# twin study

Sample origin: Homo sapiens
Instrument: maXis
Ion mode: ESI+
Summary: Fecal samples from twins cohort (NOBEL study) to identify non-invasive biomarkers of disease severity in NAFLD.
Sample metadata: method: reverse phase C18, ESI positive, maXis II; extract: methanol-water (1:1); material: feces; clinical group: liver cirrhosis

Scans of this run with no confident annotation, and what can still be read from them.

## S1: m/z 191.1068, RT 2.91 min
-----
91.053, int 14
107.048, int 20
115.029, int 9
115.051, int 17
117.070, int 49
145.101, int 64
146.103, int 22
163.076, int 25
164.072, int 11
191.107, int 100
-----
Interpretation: Likely formula C12H14O2 ([M+H]+, ion C12H15O2+). A better scan would help confirm this.
Annotated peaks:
m/z 191.107 C12H15O2+ (precursor)
m/z 145.101 C11H13+ (loss of CH2O2)
m/z 117.070 C9H9+ (loss of C3H6O2)
m/z 107.048 C7H7O+ (loss of C5H8O)
m/z 91.053 C7H7+

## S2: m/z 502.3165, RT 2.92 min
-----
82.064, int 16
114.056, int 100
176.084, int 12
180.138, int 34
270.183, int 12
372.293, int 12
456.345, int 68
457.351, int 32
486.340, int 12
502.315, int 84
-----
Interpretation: Tentative composition C29H44NO6+. A better scan would help confirm this.

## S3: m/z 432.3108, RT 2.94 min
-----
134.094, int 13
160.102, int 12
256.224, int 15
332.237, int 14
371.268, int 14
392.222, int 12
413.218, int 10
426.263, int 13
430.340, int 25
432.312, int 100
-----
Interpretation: Tentative composition C26H42NO4+.

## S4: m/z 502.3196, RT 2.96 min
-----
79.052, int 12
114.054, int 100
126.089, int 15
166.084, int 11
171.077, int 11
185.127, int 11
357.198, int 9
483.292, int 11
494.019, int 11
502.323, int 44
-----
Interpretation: Fragments with one fitting formula: 114.054 C5H8NO2+.

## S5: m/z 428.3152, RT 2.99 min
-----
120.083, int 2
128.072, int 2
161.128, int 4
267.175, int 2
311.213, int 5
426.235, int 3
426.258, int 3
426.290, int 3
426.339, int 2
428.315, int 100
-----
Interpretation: Tentative composition C27H42NO3+.

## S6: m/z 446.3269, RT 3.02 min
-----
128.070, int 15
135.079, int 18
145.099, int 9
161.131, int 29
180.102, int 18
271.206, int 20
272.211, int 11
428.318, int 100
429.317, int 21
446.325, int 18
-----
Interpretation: The ion is C27H44NO4+.

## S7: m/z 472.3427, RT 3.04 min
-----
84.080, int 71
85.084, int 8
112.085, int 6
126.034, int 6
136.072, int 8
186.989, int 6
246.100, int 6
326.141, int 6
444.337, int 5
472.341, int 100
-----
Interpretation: Fragments with one fitting formula: 84.080 C5H10N+.

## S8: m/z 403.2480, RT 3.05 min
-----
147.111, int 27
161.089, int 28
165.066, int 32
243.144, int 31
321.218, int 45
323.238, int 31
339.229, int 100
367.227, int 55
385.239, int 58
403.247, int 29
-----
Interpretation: The ion is C24H35O5+. Much of the strong signal is not assigned to this ion.

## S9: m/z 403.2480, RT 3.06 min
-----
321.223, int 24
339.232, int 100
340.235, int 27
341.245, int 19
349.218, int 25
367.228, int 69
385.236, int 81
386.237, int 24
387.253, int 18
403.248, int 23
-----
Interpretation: The ion is C24H35O5+. A better scan would help confirm this.
Annotated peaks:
m/z 403.248 C24H35O5+ (precursor)
m/z 385.236 C24H33O4+ (loss of H2O)
m/z 367.228 C24H31O3+ (loss of 2 H2O)
m/z 341.245 C23H33O2+ (loss of CH2O3)
m/z 339.232 C23H31O2+ (loss of CH2O2 + H2O)

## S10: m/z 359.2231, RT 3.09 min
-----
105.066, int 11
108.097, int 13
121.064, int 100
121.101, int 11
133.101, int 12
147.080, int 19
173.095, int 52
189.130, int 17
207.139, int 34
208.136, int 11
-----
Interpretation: Likely formula C22H30O4 ([M+H]+, ion C22H31O4+). Likely class: Steroids and steroid derivatives.
Chance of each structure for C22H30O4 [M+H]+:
4% CC1CC2C3CCC4=CC(=O)C=CC4(C)C3CCC2(C)C1C(=O)C(O)O
4% CC1CC2C3CCC4=CC(=O)C=CC4(C)C3CCC2(C)C1(O)C(=O)CO
4% CC1CC2C3CCC4=CC(=O)C=CC4(C)C3C(O)CC2(C)C1C(=O)CO
4% CC(O)C(=O)C1(O)CCC2C3CCC4=CC(=O)C=CC4(C)C3CCC21C
84% none of these
Annotated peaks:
m/z 173.095 C12H13O+
m/z 147.080 C10H11O+
m/z 133.101 C10H13+
m/z 121.101 C9H13+
m/z 121.064 C8H9O+

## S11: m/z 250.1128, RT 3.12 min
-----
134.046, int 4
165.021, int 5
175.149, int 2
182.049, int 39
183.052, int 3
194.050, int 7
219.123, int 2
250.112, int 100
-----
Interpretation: [M+H]+ of C11H15N5S; best candidate, uncertain: N-(3-methylbut-2-enyl)-2-methylsulfanyl-7H-purin-6-amine, CSc1nc(NCC=C(C)C)c2[nH]cnc2n1. A better scan would help confirm this.
Chance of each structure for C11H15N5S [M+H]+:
53% N-(3-methylbut-2-enyl)-2-methylsulfanyl-7H-purin-6-amine, CSc1nc(NCC=C(C)C)c2[nH]cnc2n1
47% none of these
Annotated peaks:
m/z 250.112 C11H16N5S+ (precursor)
m/z 182.049 C6H8N5S+ (loss of C5H8)
m/z 134.046 C5H4N5+

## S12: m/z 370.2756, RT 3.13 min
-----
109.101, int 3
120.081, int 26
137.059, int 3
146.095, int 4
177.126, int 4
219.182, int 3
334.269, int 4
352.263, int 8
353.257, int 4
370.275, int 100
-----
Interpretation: Ranked ion formulas (unconfirmed): C24H36NO2+ 0.69. If right, neutral C24H35NO2, [M+H]+. If C24H36NO2+: fragments: 352.263 C24H34NO+, 177.126 C12H17O+, 146.095 C10H12N+, 137.059 C8H9O2+, 120.081 C8H10N+, 109.101 C8H13+. Neutral losses: H2O to 352.263.

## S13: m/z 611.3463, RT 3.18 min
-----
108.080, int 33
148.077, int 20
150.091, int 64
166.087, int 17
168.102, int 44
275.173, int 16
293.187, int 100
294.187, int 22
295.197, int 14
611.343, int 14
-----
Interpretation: Likely formula C33H46N4O7 ([M+H]+, ion C33H47N4O7+). A better scan would help confirm this.
Annotated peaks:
m/z 611.343 C33H47N4O7+ (precursor)
m/z 295.197 C11H27N4O5+
m/z 275.173 C16H23N2O2+
m/z 168.102 C9H14NO2+
m/z 150.091 C9H12NO+
m/z 108.080 C7H10N+

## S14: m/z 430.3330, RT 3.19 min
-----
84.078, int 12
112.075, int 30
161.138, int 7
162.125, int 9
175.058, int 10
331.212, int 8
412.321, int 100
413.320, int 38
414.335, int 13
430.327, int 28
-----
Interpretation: Tentative composition C27H44NO3+.
Annotated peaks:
m/z 430.327 C27H44NO3+ (precursor)
m/z 412.321 C27H42NO2+ (loss of H2O)
m/z 112.075 C6H10NO+

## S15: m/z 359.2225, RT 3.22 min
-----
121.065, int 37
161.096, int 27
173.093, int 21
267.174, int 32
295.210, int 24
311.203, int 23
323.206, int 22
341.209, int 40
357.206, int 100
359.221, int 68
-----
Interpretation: The ion is C22H31O4+.

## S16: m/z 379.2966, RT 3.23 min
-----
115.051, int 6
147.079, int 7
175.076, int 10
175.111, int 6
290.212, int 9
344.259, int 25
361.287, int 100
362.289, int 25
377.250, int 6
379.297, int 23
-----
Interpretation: Tentative composition C22H39N2O3+. A better scan would help confirm this.

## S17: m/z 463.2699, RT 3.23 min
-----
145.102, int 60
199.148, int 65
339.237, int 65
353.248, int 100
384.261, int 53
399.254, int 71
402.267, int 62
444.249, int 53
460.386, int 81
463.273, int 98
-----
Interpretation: Tentative composition C26H39O7+. A better scan would help confirm this.

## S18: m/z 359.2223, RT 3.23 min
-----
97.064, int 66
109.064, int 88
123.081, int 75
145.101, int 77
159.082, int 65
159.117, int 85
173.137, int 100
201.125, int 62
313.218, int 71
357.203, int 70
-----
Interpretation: The ion is C22H31O4+. Much of the strong signal is not assigned to this ion.

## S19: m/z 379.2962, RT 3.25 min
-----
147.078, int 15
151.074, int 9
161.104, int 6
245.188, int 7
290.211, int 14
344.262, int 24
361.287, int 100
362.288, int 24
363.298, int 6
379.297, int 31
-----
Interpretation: Tentative composition C22H39N2O3+. A better scan would help confirm this.

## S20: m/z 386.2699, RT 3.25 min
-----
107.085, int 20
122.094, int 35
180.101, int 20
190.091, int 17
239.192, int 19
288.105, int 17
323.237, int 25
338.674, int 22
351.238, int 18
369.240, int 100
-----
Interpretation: Tentative composition C24H36NO3+.

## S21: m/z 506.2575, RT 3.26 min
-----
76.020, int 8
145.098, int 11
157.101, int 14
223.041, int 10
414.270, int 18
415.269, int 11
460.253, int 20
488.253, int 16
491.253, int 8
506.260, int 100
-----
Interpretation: Neutral losses: CH2O2 to 460.253. Fragments with one fitting formula: 157.101 C12H13+.

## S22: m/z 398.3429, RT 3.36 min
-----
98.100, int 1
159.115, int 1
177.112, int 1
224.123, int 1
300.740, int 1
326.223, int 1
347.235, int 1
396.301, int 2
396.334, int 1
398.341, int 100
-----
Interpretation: Tentative composition C27H44NO+. A better scan would help confirm this.

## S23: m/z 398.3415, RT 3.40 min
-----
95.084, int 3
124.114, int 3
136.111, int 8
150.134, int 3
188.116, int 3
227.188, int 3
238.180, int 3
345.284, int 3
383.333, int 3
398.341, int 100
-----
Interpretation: Tentative composition C27H44NO+.

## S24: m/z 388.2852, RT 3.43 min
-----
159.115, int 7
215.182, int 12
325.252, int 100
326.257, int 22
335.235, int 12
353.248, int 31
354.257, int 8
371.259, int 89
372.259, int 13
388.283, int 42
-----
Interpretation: Neutral losses: NH3 to 371.259, H2O + NH3 to 353.248.

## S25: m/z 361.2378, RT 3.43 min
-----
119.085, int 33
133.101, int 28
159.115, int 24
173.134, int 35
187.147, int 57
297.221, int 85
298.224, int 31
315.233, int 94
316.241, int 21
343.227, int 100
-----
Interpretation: Tentative composition C22H33O4+. A better scan would help confirm this.
Annotated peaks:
m/z 343.227 C22H31O3+ (loss of H2O)
m/z 315.233 C21H31O2+ (loss of CH2O2)
m/z 297.221 C21H29O+ (loss of CH2O2 + H2O)
m/z 187.147 C14H19+
m/z 133.101 C10H13+
m/z 119.085 C9H11+

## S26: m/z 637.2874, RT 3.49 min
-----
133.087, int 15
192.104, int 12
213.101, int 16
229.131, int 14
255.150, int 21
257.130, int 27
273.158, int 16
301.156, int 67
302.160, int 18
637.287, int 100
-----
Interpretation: No annotation.

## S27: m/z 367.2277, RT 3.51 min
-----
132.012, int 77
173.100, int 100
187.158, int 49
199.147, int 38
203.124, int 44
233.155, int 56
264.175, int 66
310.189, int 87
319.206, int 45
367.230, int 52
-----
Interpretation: No confident match or formula.

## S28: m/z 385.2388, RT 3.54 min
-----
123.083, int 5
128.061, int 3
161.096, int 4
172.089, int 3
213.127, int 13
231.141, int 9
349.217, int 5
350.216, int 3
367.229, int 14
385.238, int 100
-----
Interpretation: The ion is C24H33O4+. A better scan would help confirm this.

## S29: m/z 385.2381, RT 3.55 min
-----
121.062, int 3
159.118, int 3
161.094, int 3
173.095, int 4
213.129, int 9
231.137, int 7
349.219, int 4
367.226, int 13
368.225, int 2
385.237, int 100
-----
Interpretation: The ion is C24H33O4+. A better scan would help confirm this.

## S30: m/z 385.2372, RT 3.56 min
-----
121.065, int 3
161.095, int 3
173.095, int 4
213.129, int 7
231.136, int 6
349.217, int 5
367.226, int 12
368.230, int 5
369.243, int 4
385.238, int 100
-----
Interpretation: Likely formula C24H32O4 ([M+H]+, ion C24H33O4+).
Chance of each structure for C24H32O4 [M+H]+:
13% CC(CCC(=O)O)C1CCC2C3C=CC4=CC(=O)CCC4(C)C3CC(=O)C12C
87% none of these
Annotated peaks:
m/z 385.238 C24H33O4+ (precursor)
m/z 367.226 C24H31O3+ (loss of H2O)
m/z 231.136 C15H19O2+
m/z 173.095 C12H13O+
m/z 161.095 C11H13O+
m/z 121.065 C8H9O+
